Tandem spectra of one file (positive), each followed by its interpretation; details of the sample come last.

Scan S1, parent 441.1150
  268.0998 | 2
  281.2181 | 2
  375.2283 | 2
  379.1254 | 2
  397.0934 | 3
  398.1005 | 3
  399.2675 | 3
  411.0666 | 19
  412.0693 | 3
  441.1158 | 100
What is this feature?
Ion formula probably C21H22NaO9+. This scan alone may not settle the call. Eluted at 5.6 min.

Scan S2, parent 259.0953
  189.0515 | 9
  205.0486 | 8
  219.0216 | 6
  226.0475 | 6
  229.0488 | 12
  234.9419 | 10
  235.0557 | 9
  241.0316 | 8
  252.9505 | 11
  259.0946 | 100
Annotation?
Ion formula probably C15H15O4+. Eluted at 5.6 min.

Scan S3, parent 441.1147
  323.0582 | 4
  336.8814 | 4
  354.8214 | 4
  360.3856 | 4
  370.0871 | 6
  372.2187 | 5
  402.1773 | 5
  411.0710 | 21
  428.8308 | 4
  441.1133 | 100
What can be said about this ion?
Ion formula probably C21H22NaO9+. This scan alone may not settle the call. Eluted at 5.7 min.

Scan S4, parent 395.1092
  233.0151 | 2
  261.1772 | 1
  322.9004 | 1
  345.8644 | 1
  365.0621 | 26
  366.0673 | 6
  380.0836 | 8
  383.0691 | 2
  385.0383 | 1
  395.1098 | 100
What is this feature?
Likely formula C20H20O7 ([M+Na]+, ion C20H20NaO7+). Likely class: Flavonoids. Confidence 0.83. Eluted at 5.7 min.
Peak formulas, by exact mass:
- 395.1098 C20H20NaO7+ precursor
- 365.0621 C18H14NaO7+ (C2H6 lost)

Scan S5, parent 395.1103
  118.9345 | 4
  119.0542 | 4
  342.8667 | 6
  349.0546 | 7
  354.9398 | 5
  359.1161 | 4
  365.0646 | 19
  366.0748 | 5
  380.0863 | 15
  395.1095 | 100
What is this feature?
The ion is C20H20NaO7+. This scan alone may not settle the call. Eluted at 5.7 min.

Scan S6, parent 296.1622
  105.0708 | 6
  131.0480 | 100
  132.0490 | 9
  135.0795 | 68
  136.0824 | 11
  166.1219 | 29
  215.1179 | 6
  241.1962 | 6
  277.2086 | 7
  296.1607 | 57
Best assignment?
Likely formula C19H21NO2 ([M+H]+, ion C19H22NO2+). This scan alone may not settle the call. Confidence 0.78. Eluted at 5.7 min.
Possible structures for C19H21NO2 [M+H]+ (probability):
- Herclavine, COc1ccc(CCN(C)C(=O)C=Cc2ccccc2)cc1, p=39%
- COc1ccccc1C(C)N(C)C(=O)C=Cc1ccccc1, p=5%
- none of these, p=56%
Peak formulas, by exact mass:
- 296.1607 C19H22NO2+ precursor
- 166.1219 C10H16NO+
- 135.0795 C9H11O+
- 131.0480 C9H7O+

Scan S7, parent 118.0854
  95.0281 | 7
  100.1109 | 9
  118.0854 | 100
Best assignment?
Ion formula probably C5H12NO2+. This scan alone may not settle the call. Eluted at 5.7 min.

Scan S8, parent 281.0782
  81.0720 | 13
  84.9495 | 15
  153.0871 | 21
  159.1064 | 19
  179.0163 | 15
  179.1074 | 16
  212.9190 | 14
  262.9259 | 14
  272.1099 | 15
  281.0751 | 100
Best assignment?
Ion formula probably C15H14NaO4+. This scan alone may not settle the call. Some main peaks are unassigned, so the spectrum may be mixed. Eluted at 5.8 min.

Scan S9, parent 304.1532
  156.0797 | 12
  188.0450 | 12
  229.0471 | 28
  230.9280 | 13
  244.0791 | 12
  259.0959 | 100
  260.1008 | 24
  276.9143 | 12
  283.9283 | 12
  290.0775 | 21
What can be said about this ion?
Ion formula probably C17H22NO4+. Confidence 0.81. Eluted at 5.8 min.
Peak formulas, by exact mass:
- 259.0959 C15H15O4+ (C2H7N lost)
- 156.0797 C11H10N+

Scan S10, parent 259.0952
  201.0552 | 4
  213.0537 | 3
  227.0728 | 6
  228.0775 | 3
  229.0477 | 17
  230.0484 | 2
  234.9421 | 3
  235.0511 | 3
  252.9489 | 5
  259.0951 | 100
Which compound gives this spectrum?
[M+H]+ of C15H14O4; a weak lead is Xanthoxyletin, COc1c2c(cc3oc(=O)ccc13)OC(C)(C)C=C2 or something close to it. Likely class: Coumarins and derivatives. Confidence 0.58. Eluted at 5.8 min.
Possible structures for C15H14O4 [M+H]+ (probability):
- 4-methoxy-8,8-dimethylpyrano[2,3-f]chromen-2-one, COc1cc(=O)oc2c3c(ccc12)OC(C)(C)C=C3, p=13%
- Xanthoxyletin, COc1c2c(cc3oc(=O)ccc13)OC(C)(C)C=C2, p=10%
- Alloxanthoxyletin, COc1cc2oc(=O)ccc2c2c1C=CC(C)(C)O2, p=9%
- 5-Methoxyseselin, COc1cc2c(c3oc(=O)ccc13)C=CC(C)(C)O2, p=8%
- Luvangetin, COc1c2c(cc3ccc(=O)oc13)C=CC(C)(C)O2, p=4%
- none of these, p=56%
Peak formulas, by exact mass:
- 259.0951 C15H15O4+ precursor
- 229.0477 C13H9O4+ (C2H6 lost)
- 213.0537 C13H9O3+ (C2H6O lost)
- 201.0552 C12H9O3+ (C3H6O lost)

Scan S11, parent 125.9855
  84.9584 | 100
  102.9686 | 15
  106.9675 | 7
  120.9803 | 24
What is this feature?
Reads as calcium adduct ion (CaC3H4NO2+). Confidence 0.65. Eluted at 5.8 min.

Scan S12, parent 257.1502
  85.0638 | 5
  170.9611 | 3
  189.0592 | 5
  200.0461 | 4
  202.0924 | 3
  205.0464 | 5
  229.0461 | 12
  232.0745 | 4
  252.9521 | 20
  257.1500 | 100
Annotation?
Ion formula probably C15H22NaO2+. Another ion of the same compound would help confirm this. Eluted at 5.9 min.

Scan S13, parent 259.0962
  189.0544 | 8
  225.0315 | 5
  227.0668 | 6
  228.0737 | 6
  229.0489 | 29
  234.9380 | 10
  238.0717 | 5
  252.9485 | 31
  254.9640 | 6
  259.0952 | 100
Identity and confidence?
Ion formula probably C15H15O4+. Eluted at 5.9 min.

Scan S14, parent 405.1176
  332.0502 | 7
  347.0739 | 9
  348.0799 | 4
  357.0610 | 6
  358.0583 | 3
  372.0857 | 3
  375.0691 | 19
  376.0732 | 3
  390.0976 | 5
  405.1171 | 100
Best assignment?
[M+H]+ of C20H20O9; a weak lead is 5,7-Dihydroxy-3,6,8,3',4'-pentamethoxyflavone, COc1ccc(-c2oc3c(OC)c(O)c(OC)c(O)c3c(=O)c2OC)cc1OC or something close to it. Likely class: Flavonoids. Confidence 0.51. Eluted at 5.9 min.
Possible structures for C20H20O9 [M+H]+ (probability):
- COc1ccc(-c2oc3c(OC)c(OC)c(O)c(O)c3c(=O)c2OC)cc1OC, p=16%
- 5,7-Dihydroxy-3,6,8,3',4'-pentamethoxyflavone, COc1ccc(-c2oc3c(OC)c(O)c(OC)c(O)c3c(=O)c2OC)cc1OC, p=11%
- 3,5-dihydroxy-6,7,8,3',4'-pentamethoxyflavone, COc1ccc(-c2oc3c(OC)c(OC)c(OC)c(O)c3c(=O)c2O)cc1OC, p=4%
- none of these, p=69%
Peak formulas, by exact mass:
- 405.1171 C20H21O9+ precursor
- 375.0691 C18H15O9+ (C2H6 lost)
- 357.0610 C18H13O8+ (C2H8O lost)
- 347.0739 C17H15O8+ (C3H6O lost)

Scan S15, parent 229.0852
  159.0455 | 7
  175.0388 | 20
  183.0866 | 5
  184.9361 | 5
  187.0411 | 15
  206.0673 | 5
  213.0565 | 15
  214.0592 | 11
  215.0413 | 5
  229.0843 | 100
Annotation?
The ion is C14H13O3+. Eluted at 5.9 min.

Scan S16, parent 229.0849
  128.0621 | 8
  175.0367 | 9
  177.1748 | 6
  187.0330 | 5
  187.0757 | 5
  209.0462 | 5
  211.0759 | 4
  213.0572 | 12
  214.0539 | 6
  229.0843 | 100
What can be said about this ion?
Ion formula probably C14H13O3+. Eluted at 6.0 min.

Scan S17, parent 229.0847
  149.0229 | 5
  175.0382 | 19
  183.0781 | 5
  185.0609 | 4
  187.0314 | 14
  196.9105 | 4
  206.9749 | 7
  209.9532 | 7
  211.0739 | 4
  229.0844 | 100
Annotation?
The ion is C14H13O3+. Eluted at 6.0 min.

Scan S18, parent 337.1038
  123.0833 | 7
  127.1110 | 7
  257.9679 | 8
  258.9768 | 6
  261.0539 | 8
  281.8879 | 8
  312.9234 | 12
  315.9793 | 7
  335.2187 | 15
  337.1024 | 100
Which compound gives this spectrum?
The ion is C18H18NaO5+. Another ion of the same compound would help confirm this. Eluted at 6.0 min.

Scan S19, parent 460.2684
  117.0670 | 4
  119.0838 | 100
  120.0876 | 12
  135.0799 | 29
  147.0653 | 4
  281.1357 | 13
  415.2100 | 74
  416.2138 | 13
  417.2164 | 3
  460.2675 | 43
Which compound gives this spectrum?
Ion formula probably C26H38NO6+. Confidence 0.59. Eluted at 6.1 min.
Peak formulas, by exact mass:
- 460.2675 C26H38NO6+ precursor
- 415.2100 C24H31O6+ (C2H7N lost)
- 281.1357 C15H21O5+
- 135.0799 C9H11O+
- 119.0838 C9H11+

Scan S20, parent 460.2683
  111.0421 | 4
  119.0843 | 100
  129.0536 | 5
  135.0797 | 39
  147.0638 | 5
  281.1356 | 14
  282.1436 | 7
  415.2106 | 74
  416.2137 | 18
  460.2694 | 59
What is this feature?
Ion formula probably C26H38NO6+. Confidence 0.59. Eluted at 6.1 min.
Peak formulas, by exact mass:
- 460.2694 C26H38NO6+ precursor
- 415.2106 C24H31O6+ (C2H7N lost)
- 281.1356 C15H21O5+
- 147.0638 C6H11O4+
- 135.0797 C9H11O+
- 129.0536 C6H9O3+
- 119.0843 C9H11+
- 111.0421 C6H7O2+

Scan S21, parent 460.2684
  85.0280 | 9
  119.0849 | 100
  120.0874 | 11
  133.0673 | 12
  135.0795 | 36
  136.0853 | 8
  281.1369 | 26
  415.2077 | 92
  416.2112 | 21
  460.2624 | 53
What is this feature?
Ion formula probably C26H38NO6+. Confidence 0.59. Eluted at 6.1 min.
Peak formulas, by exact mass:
- 460.2624 C26H38NO6+ precursor
- 415.2077 C24H31O6+ (C2H7N lost)
- 281.1369 C15H21O5+
- 135.0795 C9H11O+
- 119.0849 C9H11+
- 85.0280 C4H5O2+

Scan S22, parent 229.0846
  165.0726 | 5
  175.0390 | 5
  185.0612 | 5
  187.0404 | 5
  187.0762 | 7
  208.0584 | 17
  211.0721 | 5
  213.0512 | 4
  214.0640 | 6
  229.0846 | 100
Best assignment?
Ion formula probably C14H13O3+. Eluted at 6.1 min.

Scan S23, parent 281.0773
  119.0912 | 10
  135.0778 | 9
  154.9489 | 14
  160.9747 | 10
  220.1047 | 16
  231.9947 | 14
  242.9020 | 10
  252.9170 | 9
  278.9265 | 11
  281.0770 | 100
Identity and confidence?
The ion is C15H14NaO4+. Another ion of the same compound would help confirm this. Eluted at 6.1 min.

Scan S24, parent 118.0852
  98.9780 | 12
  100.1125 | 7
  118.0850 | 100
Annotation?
Ion formula probably C5H12NO2+. This scan alone may not settle the call. Eluted at 6.2 min.

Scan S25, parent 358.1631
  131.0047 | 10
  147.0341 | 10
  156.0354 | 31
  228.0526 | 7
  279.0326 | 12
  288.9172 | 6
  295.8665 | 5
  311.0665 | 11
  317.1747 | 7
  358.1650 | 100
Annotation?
Ion formula probably C20H24NO5+. This scan alone may not settle the call. Eluted at 6.2 min.

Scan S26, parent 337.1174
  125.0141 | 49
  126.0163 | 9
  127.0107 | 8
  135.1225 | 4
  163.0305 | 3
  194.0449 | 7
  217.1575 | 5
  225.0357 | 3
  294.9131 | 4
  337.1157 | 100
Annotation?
[M+H]+ of C19H17ClN4, probably Fenbuconazole, N#CC(CCc1ccc(Cl)cc1)(Cn1cncn1)c1ccccc1. Confidence 0.82. Eluted at 6.3 min.
Possible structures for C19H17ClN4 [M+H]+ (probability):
- Fenbuconazole, N#CC(CCc1ccc(Cl)cc1)(Cn1cncn1)c1ccccc1, p=82%
- none of these, p=18%
Peak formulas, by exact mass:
- 337.1157 C19H18ClN4+ precursor
- 194.0449 C9H9ClN3+
- 163.0305 C10H8Cl+
- 125.0141 C7H6Cl+ chlorobenzyl

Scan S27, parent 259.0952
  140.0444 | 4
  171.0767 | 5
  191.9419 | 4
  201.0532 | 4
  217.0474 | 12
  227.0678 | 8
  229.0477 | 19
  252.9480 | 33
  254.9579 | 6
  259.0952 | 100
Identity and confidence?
Ion formula probably C15H15O4+. Eluted at 6.3 min.

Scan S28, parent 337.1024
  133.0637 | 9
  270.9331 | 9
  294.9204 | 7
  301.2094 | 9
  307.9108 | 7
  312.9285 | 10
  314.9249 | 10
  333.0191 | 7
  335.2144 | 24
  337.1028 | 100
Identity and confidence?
The ion is C18H18NaO5+. Another ion of the same compound would help confirm this. Eluted at 6.3 min.

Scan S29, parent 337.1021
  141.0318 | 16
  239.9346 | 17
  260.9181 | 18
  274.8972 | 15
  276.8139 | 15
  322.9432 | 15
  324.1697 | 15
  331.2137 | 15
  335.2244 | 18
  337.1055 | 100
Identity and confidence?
The ion is C18H18NaO5+. Another ion of the same compound would help confirm this. Some main peaks are unassigned, so the spectrum may be mixed. Eluted at 6.4 min.

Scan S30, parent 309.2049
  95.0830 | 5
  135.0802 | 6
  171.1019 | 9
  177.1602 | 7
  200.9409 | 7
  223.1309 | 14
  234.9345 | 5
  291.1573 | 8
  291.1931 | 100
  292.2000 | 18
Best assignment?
Ion formula probably C18H29O4+. Confidence 0.84. Eluted at 6.4 min.
Peak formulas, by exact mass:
- 291.1931 C18H27O3+ (H2O lost)
- 223.1309 C13H19O3+ (C5H10O lost)
- 171.1019 C9H15O3+
- 135.0802 C9H11O+

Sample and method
Source: Citrus sinensis
Acquired on: maXis 4G
Study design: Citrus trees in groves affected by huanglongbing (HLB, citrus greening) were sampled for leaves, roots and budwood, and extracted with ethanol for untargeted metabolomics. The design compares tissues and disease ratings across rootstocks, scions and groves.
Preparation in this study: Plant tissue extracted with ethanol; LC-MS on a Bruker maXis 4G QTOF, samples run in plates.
Genotype: rootstock: Swingle
Strain: Valencia
Hlb disease rating: 5
Material: Budwood
Data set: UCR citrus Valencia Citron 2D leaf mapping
